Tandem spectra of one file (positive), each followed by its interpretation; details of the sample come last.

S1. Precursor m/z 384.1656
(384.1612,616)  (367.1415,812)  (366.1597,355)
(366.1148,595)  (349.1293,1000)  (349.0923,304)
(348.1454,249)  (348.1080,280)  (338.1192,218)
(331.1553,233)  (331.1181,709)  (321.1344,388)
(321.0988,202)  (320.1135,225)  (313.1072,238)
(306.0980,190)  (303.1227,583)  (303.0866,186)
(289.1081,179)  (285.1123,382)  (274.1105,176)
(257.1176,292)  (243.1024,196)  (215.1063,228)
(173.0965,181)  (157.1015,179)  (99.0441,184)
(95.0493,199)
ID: Precursor loses H2O + NH3 to 349.1293, 2 H2O to 348.1454. Fragments with one fitting formula: 157.1015 C12H13+, 99.0441 C5H7O2+, 95.0493 C6H7O+. RT = 216 s

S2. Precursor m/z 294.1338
(294.1343,1000) [C15H20NO5+ precursor]  (276.1964,63)  (276.1595,75)
(276.1234,530) [C15H18NO4+ loss of H2O]  (276.0871,251)  (262.1079,107) [C14H16NO4+ loss of CH4O]
(259.1544,85)  (258.1113,80)  (250.1440,103) [C14H20NO3+ loss of CO2]
(249.1310,101)  (248.1265,112)  (248.0932,50)
(244.0971,60) [C14H14NO3+ loss of CH6O2]  (241.1436,220)  (234.1481,62)
(234.1125,92) [C13H16NO3+ loss of C2H4O2]  (232.1329,68) [C14H18NO2+ loss of CH2O3]  (230.1173,94) [C14H16NO2+ loss of CH2O2 + H2O]
(216.1021,125) [C13H14NO2+ loss of C2H6O3]  (208.0976,66) [C11H14NO3+ loss of C4H6O2]  (204.1013,62) [C12H14NO2+ loss of C3H6O3]
(165.1149,89) [C10H15NO+•]  (155.1068,330) [C9H15O2+]  (152.0710,54) [C8H10NO2+]
(137.0961,48) [C9H13O+]  (125.0602,73) [C7H9O2+]  (124.0759,76) [C7H10NO+]
(87.0442,110) [C4H7O2+]
ID: Likely formula C15H19NO5 ([M+H]+, ion C15H20NO5+). RT = 219 s

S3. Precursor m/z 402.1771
(385.2078,188)  (385.1505,52) [C18H25O9+ loss of NH3]  (367.1400,152) [C18H23O8+ loss of H2O + NH3]
(367.1023,94)  (349.1294,128) [C18H21O7+ loss of 2 H2O + NH3]  (349.0918,58)
(339.1414,49)  (339.1126,45)  (331.1181,70) [C18H19O6+ loss of H9NO3]
(321.1342,91) [C17H21O6+ loss of CH7NO3]  (321.0972,88) [C16H17O7+ loss of C2H11NO2]  (303.1231,100) [C17H19O5+ loss of CH9NO4]
(303.0866,48) [C16H15O6+ loss of C2H13NO3]  (285.1123,51) [C17H17O4+]  (275.1278,53) [C16H19O4+]
(257.1181,53) [C16H17O3+]  (235.1170,52) [C10H19O6+]  (207.1230,49) [C9H19O5+]
(191.0917,65) [C8H15O5+]  (177.1124,134) [C8H17O4+]  (175.0969,59) [C8H15O4+]
(147.0653,111) [C6H11O4+]  (133.0861,495) [C6H13O3+]  (131.0705,122) [C6H11O3+]
(103.0755,42) [C5H11O2+]  (103.0391,1000) [C4H7O3+]  (89.0599,668) [C4H9O2+]
(87.0443,302) [C4H7O2+]
ID: Best ion formula, uncertain: C18H28NO9+. RT = 221 s

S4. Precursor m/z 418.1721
(383.1351,439) [C18H23O9+ loss of H2O + NH3]  (365.1606,115)  (365.1235,411) [C18H21O8+ loss of 2 H2O + NH3]
(355.1403,183) [C17H23O8+ loss of CH5NO2]  (347.1502,108)  (347.1123,276) [C18H19O7+ loss of H9NO3]
(337.1285,365) [C17H21O7+ loss of CH7NO3]  (337.0917,144) [C16H17O8+ loss of C2H11NO2]  (323.1125,169) [C16H19O7+ loss of C2H9NO3]
(319.1180,412) [C17H19O6+ loss of CH9NO4]  (305.1022,158) [C16H17O6+]  (301.1071,198) [C17H17O5+]
(295.1175,107) [C15H19O6+]  (291.1230,155) [C16H19O5+]  (277.1071,200) [C15H17O5+]
(273.1127,181) [C16H17O4+]  (259.0970,127) [C15H15O4+]  (245.1178,121) [C15H17O3+]
(231.1030,105)  (141.0910,208) [C8H13O2+]  (133.0859,155) [C6H13O3+]
(131.0703,127) [C6H11O3+]  (113.0594,155) [C6H9O2+]  (109.0651,144) [C7H9O+]
(95.0493,118) [C6H7O+]  (89.0599,177) [C4H9O2+]  (87.0442,1000) [C4H7O2+]
(81.0703,106) [C6H9+]
ID: Likely formula C18H24O10 ([M+NH4]+, ion C18H28NO10+). RT = 223 s

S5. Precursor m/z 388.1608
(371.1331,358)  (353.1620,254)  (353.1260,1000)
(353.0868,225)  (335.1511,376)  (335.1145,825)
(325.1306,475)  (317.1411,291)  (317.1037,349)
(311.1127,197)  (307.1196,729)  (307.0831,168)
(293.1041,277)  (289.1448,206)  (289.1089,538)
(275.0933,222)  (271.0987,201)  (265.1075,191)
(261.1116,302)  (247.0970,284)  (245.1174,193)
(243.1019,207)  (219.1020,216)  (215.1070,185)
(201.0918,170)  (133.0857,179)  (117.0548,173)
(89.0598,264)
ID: The ion is C17H26NO9+. This scan alone may not settle the call. RT = 224 s

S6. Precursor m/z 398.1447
(398.1458,348) [C18H24NO9+ precursor]  (381.1624,659)  (381.1131,760)
(380.1313,536)  (363.1457,1000)  (363.1082,846) [C18H19O8+ loss of H2O + NH3]
(362.1254,431) [C18H20NO7+ loss of 2 H2O]  (352.1386,270) [C17H22NO7+ loss of CH2O2]  (345.1342,676)
(345.0974,504) [C18H17O7+ loss of 2 H2O + NH3]  (335.1511,291)  (335.1131,657) [C17H19O7+ loss of CH5NO2]
(334.1310,283)  (327.1230,341)  (317.1388,581)
(317.1027,640) [C17H17O6+ loss of CH7NO3]  (316.1227,238)  (299.1272,466)
(299.0915,246) [C17H15O5+ loss of CH9NO4]  (289.1078,244) [C16H17O5+]  (281.1167,264)
(273.1128,308) [C16H17O4+]  (271.1330,306) [C17H19O3+]  (271.0974,425) [C16H15O4+]
(257.1176,265) [C16H17O3+]  (243.1022,249) [C15H15O3+]  (125.0596,301) [C7H9O2+]
(99.0442,309) [C5H7O2+]
ID: The ion is C18H24NO9+. RT = 224 s

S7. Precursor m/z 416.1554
(399.1288,42) [C18H23O10+ loss of NH3]  (381.1566,53)  (381.1180,120) [C18H21O9+ loss of H2O + NH3]
(363.1451,66)  (363.1075,82) [C18H19O8+ loss of 2 H2O + NH3]  (353.1875,37)
(353.1231,54) [C17H21O8+ loss of CH5NO2]  (345.1342,56)  (335.1503,40)
(335.1127,104) [C17H19O7+ loss of CH7NO3]  (323.1705,38)  (318.2796,74)
(317.1389,49)  (317.1022,63) [C17H17O6+ loss of CH9NO4]  (307.1178,30)
(289.1075,42) [C16H17O5+]  (275.0923,34)  (235.1182,51) [C10H19O6+]
(207.1228,33)  (191.0918,57) [C8H15O5+]  (163.0966,36)
(147.0654,117) [C6H11O4+]  (133.0860,65) [C6H13O3+]  (131.0704,43) [C6H11O3+]
(103.0754,114) [C5H11O2+]  (103.0391,1000) [C4H7O3+]  (89.0599,87) [C4H9O2+]
(87.0442,111) [C4H7O2+]
ID: Likely formula C18H22O10 ([M+NH4]+, ion C18H26NO10+). RT = 225 s

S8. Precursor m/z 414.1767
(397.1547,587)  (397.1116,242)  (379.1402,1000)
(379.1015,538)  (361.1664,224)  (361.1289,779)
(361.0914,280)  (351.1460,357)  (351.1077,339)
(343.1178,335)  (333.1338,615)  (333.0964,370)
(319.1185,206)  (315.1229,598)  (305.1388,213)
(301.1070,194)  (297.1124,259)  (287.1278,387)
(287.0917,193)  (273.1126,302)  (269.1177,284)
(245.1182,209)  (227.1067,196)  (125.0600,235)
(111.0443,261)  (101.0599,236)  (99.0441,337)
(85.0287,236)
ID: Precursor loses H2O + NH3 to 379.1402. Fragments with one fitting formula: 125.0600 C7H9O2+, 111.0443 C6H7O2+, 101.0599 C5H9O2+, 99.0441 C5H7O2+, 85.0287 C4H5O2+. Candidate ion formulas, none certain: C19H28NO9+ (score 0.43, explains 75%). RT = 227 s

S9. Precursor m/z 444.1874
(427.1714,303)  (409.1577,935)  (409.1116,651)
(391.1431,1000)  (391.1006,411)  (381.1609,261)
(381.1145,437)  (373.1292,578) [C20H21O7+ loss of H9NO3]  (363.1452,756) [C19H23O7+ loss of CH7NO3]
(363.1067,657) [C18H19O8+ loss of C2H11NO2]  (355.1170,227) [C20H19O6+ loss of H11NO4]  (349.1292,229) [C18H21O7+ loss of C2H9NO3]
(345.1337,695) [C19H21O6+ loss of CH9NO4]  (345.0968,389) [C18H17O7+ loss of C2H13NO3]  (335.1129,299) [C17H19O7+]
(331.1178,317) [C18H19O6+]  (327.1235,370) [C19H19O5+]  (317.1388,341) [C18H21O5+]
(317.1017,348) [C17H17O6+]  (303.1235,345) [C17H19O5+]  (299.1273,293) [C18H19O4+]
(299.0909,239) [C17H15O5+]  (289.1075,238)  (285.1124,306) [C17H17O4+]
(271.0975,256)  (255.1017,221)  (227.1073,222) [C15H15O2+]
(199.1116,243) [C14H15O+]
ID: Likely formula C20H26O10 ([M+NH4]+, ion C20H30NO10+). RT = 229 s

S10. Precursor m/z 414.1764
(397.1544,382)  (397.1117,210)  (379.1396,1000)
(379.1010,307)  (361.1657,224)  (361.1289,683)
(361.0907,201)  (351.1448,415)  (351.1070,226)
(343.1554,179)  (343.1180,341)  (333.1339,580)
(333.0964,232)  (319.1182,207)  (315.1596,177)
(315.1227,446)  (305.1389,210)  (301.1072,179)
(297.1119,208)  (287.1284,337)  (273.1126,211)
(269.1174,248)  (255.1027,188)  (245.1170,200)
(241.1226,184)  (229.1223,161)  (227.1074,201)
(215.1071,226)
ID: Precursor loses H2O + NH3 to 379.1396. Candidate ion formulas, none certain: C19H28NO9+ (score 0.60, explains 78%). Top candidate: [M+NH4]+ of C19H24O9. Under C19H28NO9+: main product ions: 379.1396 C19H23O8+, 361.1289 C19H21O7+, 351.1448 C18H23O7+, 351.1070 C17H19O8+, 343.1180 C19H19O6+, 333.1339 C18H21O6+, 333.0964 C17H17O7+, 319.1182 C17H19O6+, 315.1227 C18H19O5+, 305.1389 C17H21O5+, 301.1072 C17H17O5+, 297.1119 C18H17O4+, 287.1284 C17H19O4+, 273.1126 C16H17O4+, 269.1174 C17H17O3+, 255.1027 C16H15O3+, 245.1170 C15H17O3+, 241.1226 C16H17O2+, 229.1223 C15H17O2+, 227.1074 C15H15O2+, 215.1071 C14H15O2+. RT = 240 s

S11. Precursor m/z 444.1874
(427.1683,284)  (409.1555,797)  (409.1107,404)
(391.1414,1000)  (391.1007,223)  (381.1604,327)
(381.1115,291)  (373.1284,495) [C20H21O7+ loss of H9NO3]  (363.1450,682) [C19H23O7+ loss of CH7NO3]
(363.1069,454) [C18H19O8+ loss of C2H11NO2]  (349.1286,241) [C18H21O7+ loss of C2H9NO3]  (345.1339,657) [C19H21O6+ loss of CH9NO4]
(331.1182,276) [C18H19O6+]  (327.1230,396) [C19H19O5+]  (321.1335,212) [C17H21O6+]
(317.1393,350) [C18H21O5+]  (313.1071,248) [C18H17O5+]  (303.1226,252) [C17H19O5+]
(301.1434,234) [C18H21O4+]  (299.1279,328) [C18H19O4+]  (285.1122,263) [C17H17O4+]
(271.1306,217)  (257.1173,253)  (243.1026,239) [C15H15O3+]
(227.1066,256) [C15H15O2+]  (212.1188,501)  (173.0964,206) [C12H13O+]
(111.0441,290) [C6H7O2+]
ID: Likely formula C20H26O10 ([M+NH4]+, ion C20H30NO10+). RT = 246 s

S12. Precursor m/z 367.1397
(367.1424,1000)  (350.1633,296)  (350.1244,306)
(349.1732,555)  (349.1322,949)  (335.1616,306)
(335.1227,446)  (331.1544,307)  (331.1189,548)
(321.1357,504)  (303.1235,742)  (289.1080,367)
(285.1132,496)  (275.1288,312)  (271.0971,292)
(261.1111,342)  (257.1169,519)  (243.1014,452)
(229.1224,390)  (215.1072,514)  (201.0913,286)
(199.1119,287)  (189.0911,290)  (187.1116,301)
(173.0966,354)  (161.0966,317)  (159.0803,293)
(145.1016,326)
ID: Precursor loses 2 H2O to 331.1189, CH2O2 + H2O to 303.1235. Fragments with one fitting formula: 145.1016 C11H13+. RT = 247 s

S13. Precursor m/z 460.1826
(447.3487,86)  (425.1437,199) [C20H25O10+ loss of H2O + NH3]  (407.1734,61)
(407.1309,205)  (397.1553,69)  (389.1651,96)
(389.1190,101)  (379.1401,144) [C19H23O8+ loss of CH7NO3]  (365.1238,81) [C18H21O8+ loss of C2H9NO3]
(361.1277,168) [C19H21O7+ loss of CH9NO4]  (347.1138,70) [C18H19O7+]  (343.1176,74) [C19H19O6+]
(333.1337,79) [C18H21O6+]  (319.1180,79) [C17H19O6+]  (315.1233,85) [C18H19O5+]
(305.1024,59)  (301.1070,77) [C17H17O5+]  (287.1280,65) [C17H19O4+]
(273.1124,49)  (255.1023,52)  (249.1343,67) [C11H21O6+]
(239.1486,64) [C10H23O6+]  (161.0814,69) [C7H13O4+]  (133.0862,172) [C6H13O3+]
(117.0548,230) [C5H9O3+]  (99.0443,1000) [C5H7O2+]  (95.0495,53) [C6H7O+]
(89.0599,209) [C4H9O2+]
ID: Likely formula C20H26O11 ([M+NH4]+, ion C20H30NO11+). This scan alone may not settle the call. RT = 248 s

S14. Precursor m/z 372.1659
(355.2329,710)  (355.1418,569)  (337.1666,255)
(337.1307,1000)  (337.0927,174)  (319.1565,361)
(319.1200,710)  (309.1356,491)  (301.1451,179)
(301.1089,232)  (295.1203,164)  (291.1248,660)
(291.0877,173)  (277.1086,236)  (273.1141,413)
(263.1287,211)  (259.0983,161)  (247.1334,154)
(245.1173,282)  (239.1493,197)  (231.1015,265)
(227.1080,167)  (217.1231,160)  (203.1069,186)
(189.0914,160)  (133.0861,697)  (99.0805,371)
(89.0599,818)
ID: The ion is C17H26NO8+. This scan alone may not settle the call. RT = 250 s

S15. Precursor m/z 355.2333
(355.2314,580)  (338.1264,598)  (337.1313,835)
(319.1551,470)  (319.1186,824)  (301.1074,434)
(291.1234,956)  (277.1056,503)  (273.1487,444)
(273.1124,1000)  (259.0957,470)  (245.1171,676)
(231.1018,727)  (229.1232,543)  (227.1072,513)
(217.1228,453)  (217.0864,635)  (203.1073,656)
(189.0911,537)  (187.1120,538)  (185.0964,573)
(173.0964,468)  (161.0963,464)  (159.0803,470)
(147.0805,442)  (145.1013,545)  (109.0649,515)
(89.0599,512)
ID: The ion is C16H35O8+. This scan alone may not settle the call. RT = 250 s

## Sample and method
Organism listed for the study: Coral reef
Sample metadata: setting: coral reef, Mo'orea (mesocosm incubation); material: seawater exudate (dissolved organic matter)
Dataset: IIN - Coral Reef Metabolites Moorea
